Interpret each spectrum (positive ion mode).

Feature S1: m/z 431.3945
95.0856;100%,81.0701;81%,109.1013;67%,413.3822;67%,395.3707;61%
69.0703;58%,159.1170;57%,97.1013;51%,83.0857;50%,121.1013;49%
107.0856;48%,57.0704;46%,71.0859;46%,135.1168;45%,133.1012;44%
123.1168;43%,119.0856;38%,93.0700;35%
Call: Fragments with one fitting formula: 159.1170 C12H15+, 135.1168 C10H15+, 123.1168 C9H15+, 119.0856 C9H11+, 109.1013 C8H13+, 107.0856 C8H11+, 97.1013 C7H13+, 95.0856 C7H11+, 93.0700 C7H9+, 83.0857 C6H11+, 81.0701 C6H9+, 71.0859 C5H11+, 69.0703 C5H9+, 57.0704 C4H9+. Formula candidates: C23H51N4O3+ 0.10. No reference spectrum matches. It comes off at 5.6 min.

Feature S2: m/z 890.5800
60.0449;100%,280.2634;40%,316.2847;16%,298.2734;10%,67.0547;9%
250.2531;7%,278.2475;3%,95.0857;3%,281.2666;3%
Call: Fragments with one fitting formula: 67.0547 C5H7+, 60.0449 C2H6NO+. Formula: undetermined. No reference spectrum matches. It comes off at 4.6 min.

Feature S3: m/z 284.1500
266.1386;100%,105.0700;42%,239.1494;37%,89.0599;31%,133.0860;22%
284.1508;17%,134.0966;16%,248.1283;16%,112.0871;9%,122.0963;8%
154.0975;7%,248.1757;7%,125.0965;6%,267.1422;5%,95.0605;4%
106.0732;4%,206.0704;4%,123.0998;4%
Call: Likely formula C14H21NO5 ([M+H]+, ion C14H22NO5+). It comes off at 0.9 min.
Fragment ions: 89.0599 C4H9O2+ | 105.0700 C8H9+ | 122.0963 C8H12N+ | 134.0966 C9H12N+ | 248.1283 C14H18NO3+ loss of 2 H2O | 266.1386 C14H20NO4+ loss of H2O | 284.1508 precursor

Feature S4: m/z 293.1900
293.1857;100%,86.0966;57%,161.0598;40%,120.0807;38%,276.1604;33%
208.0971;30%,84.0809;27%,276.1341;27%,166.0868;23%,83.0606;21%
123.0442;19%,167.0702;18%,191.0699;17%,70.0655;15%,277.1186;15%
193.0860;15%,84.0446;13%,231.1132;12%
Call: Fragments with one fitting formula: 86.0966 C5H12N+, 84.0809 C5H10N+, 84.0446 C4H6NO+, 83.0606 C4H7N2+, 70.0655 C4H8N+. Often a marker: 86.0966 (leucine or isoleucine immonium), 84.0809 (lysine or pipecolate immonium), 84.0446 (glutamate or glutamine fragment); isomers are possible. Formula: undetermined. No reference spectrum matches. It comes off at 1.1 min.

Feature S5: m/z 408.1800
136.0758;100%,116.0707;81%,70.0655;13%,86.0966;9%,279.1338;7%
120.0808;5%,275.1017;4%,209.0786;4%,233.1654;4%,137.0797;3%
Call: Formula candidates: C16H30N3O7S+ 0.66. If C16H30N3O7S+: fragments: 279.1338 C14H19N2O4+, 275.1017 C14H15N2O4+, 136.0758 C8H10NO+, 120.0808 C8H10N+, 116.0707 C5H10NO2+, 86.0966 C5H12N+, 70.0655 C4H8N+. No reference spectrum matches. It comes off at 1.9 min.

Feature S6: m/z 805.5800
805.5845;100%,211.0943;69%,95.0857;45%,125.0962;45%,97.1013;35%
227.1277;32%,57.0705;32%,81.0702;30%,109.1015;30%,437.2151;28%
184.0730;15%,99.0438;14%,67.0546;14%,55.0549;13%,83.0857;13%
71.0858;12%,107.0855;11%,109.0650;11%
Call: Fragments with one fitting formula: 109.1015 C8H13+, 109.0650 C7H9O+, 107.0855 C8H11+, 97.1013 C7H13+, 95.0857 C7H11+, 83.0857 C6H11+, 81.0702 C6H9+, 71.0858 C5H11+, 67.0546 C5H7+, 57.0705 C4H9+, 55.0549 C4H7+. Formula: undetermined. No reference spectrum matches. It comes off at 7.6 min.

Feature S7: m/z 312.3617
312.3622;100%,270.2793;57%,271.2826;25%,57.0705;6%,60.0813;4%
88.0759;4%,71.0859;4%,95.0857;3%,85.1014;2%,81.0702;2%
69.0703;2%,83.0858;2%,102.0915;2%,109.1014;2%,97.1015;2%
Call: Best ion formula, uncertain: C21H46N+. It comes off at 5.7 min.

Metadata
Organism: Homo sapiens
Mass spectrometer: Q Exactive
This injection: material: vagina; method: C18 positive ESI, Q Exactive; clinical group: healthy; extract: ethanol-water (9:1)
Data set: Amerindians UrbanizationGradient
